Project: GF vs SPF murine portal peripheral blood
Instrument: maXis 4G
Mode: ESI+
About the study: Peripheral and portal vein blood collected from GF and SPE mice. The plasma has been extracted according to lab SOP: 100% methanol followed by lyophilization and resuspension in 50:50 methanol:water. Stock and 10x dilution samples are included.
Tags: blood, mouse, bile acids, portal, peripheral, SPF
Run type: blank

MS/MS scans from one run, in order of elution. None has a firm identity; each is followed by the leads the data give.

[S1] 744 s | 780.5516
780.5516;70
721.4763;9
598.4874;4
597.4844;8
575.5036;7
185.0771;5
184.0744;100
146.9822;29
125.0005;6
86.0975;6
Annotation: Fragments: 146.9822 C2H5NaO4P+, 86.0975 C5H12N+. Ion formula probably C42H80NNaO8P+. Likely class: Glycerophospholipids.

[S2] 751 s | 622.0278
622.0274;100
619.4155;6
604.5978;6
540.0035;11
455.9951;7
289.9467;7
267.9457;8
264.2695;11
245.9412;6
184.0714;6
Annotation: No formula scored well. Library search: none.

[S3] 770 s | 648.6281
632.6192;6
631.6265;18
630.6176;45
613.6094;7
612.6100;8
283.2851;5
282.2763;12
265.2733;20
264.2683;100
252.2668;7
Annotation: The ion is C42H82NO3+. A better scan would help confirm this.

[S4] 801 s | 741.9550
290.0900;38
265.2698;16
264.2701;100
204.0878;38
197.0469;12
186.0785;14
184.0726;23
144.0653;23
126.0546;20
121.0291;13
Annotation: No formula scored well. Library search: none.

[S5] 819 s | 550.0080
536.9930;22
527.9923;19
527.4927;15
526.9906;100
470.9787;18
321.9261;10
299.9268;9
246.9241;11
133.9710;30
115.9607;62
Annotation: Likely inorganic or metal-containing ion.

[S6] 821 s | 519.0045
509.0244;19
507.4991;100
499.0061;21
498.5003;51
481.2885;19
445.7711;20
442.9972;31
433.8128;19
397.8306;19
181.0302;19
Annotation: Likely inorganic or metal-containing ion.

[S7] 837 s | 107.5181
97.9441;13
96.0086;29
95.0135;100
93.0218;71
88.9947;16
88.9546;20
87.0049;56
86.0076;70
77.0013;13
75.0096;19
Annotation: No formula scored well. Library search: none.

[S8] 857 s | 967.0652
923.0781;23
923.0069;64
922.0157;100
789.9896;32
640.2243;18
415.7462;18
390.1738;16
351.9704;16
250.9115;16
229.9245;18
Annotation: Mass differences fit CO2 to 923.0781, C2H7N to 922.0157. No formula scored well. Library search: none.

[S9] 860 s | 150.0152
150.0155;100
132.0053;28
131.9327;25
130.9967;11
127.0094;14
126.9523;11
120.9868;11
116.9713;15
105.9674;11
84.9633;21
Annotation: Mass differences fit H2O to 132.0053. No formula scored well. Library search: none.

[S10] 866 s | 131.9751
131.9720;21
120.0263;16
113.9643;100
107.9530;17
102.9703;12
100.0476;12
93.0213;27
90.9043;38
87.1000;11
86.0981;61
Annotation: Likely inorganic or metal-containing ion.

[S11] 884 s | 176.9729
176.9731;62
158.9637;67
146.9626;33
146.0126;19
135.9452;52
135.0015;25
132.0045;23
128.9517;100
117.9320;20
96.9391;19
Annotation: Likely inorganic or metal-containing ion.
